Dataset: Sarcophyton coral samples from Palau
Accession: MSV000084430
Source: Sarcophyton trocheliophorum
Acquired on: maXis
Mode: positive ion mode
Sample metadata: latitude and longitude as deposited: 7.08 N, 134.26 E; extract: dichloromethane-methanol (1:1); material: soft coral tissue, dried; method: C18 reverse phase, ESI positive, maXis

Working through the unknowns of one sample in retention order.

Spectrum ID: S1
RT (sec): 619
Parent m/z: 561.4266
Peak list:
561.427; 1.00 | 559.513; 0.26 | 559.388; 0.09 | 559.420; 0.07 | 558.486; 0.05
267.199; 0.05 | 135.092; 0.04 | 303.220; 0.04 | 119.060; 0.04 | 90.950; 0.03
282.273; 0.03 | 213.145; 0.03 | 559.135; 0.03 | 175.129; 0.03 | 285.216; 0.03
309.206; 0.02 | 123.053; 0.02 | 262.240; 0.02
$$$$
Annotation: Fragments with one fitting formula: 135.092 C8H11N2+, 119.060 C7H7N2+. Formula: undetermined. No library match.

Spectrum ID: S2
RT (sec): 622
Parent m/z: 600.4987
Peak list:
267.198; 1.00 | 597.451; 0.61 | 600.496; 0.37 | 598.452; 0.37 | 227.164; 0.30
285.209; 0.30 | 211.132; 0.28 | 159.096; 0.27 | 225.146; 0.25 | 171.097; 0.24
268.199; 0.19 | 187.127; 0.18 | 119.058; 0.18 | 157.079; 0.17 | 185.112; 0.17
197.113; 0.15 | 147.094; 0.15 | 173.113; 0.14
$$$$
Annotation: Formula: undetermined. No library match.

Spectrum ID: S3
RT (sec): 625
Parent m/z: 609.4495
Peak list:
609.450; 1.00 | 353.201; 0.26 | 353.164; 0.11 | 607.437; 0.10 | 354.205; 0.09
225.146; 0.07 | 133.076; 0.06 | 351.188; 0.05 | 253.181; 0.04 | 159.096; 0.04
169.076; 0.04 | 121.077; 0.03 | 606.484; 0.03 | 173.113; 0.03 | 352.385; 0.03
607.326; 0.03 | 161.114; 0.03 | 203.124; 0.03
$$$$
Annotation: Formula: undetermined. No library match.

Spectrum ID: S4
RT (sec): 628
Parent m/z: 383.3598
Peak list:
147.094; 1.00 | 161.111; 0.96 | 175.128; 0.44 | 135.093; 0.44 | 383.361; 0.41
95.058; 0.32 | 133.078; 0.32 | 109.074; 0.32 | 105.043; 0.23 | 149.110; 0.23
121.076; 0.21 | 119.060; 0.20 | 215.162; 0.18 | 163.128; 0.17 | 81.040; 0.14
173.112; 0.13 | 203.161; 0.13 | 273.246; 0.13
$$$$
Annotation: Fragments with one fitting formula: 119.060 C7H7N2+. Formula: undetermined. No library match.

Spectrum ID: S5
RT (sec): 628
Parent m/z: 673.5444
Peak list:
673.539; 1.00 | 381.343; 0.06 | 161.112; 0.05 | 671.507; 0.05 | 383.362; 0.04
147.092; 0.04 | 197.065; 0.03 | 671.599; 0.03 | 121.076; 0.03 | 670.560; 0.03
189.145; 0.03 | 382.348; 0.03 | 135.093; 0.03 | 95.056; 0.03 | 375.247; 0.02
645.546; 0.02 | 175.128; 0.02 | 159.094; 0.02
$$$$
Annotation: Ion formula probably C42H73O6+. A better scan would help confirm this.

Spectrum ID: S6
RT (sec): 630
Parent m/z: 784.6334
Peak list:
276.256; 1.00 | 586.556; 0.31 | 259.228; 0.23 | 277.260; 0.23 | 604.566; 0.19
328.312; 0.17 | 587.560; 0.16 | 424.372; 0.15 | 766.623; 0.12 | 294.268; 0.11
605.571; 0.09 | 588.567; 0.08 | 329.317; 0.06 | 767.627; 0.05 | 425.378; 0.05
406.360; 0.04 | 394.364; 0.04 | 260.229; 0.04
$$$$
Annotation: Losses from the precursor: H2O to 766.623, C6H12O6 to 604.566. Formula: undetermined. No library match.

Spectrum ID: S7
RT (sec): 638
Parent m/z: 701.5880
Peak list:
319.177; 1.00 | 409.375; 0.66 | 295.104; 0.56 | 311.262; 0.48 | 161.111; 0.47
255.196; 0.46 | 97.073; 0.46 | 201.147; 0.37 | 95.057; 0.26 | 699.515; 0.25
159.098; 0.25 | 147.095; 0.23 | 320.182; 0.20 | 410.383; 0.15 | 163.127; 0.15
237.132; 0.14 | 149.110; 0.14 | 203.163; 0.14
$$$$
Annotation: Formula: undetermined. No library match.

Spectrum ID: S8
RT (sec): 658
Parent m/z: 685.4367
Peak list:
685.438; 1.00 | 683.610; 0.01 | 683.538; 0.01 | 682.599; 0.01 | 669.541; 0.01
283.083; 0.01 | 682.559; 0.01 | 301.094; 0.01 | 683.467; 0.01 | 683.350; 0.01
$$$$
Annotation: Ion formula C42H63NaO4P+; adduct and structure open. Another ion of the same compound would help confirm this.

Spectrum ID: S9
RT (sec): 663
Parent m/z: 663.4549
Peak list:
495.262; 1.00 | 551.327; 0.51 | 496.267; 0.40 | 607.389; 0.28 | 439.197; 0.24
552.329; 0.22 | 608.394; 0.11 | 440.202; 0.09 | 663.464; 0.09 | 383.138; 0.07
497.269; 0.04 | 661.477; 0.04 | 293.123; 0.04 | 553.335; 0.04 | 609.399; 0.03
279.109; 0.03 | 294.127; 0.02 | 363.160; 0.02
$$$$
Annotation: Ion formula C42H64O4P+; adduct and structure open. A better scan would help confirm this.

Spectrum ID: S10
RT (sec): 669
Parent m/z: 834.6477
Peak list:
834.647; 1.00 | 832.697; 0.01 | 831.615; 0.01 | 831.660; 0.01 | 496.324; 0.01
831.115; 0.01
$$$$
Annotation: Ion formula probably C47H89NNaO9+. Another ion of the same compound would help confirm this.

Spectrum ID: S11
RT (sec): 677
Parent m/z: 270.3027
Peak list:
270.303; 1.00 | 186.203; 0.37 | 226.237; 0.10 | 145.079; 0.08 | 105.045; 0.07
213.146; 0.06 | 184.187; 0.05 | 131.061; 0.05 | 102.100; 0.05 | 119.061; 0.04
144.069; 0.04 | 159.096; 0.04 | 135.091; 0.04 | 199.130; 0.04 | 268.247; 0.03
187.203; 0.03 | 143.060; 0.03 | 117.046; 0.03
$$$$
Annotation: Formula: undetermined. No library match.

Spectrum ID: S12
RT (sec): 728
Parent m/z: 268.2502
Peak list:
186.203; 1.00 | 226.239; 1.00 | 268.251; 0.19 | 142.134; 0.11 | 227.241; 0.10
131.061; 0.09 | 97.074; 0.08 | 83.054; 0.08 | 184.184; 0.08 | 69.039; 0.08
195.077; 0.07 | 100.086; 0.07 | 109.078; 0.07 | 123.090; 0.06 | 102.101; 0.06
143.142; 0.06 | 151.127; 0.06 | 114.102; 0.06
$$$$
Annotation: Losses from the precursor: C2H2O to 226.239. Fragments with one fitting formula: 142.134 C7H16N3+. Formula: undetermined. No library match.

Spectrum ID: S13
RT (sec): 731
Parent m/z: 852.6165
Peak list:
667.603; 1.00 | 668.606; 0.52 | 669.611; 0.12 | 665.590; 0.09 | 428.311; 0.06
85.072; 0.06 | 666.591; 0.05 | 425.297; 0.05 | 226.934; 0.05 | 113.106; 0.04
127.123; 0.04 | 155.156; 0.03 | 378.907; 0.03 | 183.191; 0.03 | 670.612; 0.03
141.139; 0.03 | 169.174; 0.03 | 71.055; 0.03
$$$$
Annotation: Ion formula probably C48H87NO9P+. Confidence 0.52.
Fragment ions: 667.603: C45H79O3+ (loss of C3H8NO6P)

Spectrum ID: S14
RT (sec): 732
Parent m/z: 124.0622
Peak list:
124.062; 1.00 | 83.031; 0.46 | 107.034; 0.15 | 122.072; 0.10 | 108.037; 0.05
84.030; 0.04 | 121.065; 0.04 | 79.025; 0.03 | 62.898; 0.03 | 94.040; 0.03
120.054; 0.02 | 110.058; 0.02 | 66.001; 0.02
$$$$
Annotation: Fragments with one fitting formula: 107.034 C3H7O4+, 94.040 C4H4N3+. Formula: undetermined. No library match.

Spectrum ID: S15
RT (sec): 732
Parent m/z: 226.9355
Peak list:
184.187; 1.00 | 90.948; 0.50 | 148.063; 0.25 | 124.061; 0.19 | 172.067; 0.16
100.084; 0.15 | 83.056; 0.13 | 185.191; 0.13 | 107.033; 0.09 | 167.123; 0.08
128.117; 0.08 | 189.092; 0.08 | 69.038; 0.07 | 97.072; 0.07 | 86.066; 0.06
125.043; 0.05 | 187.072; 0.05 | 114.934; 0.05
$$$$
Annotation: Likely inorganic or metal-containing ion. A better scan would help confirm this. Confidence 0.77.
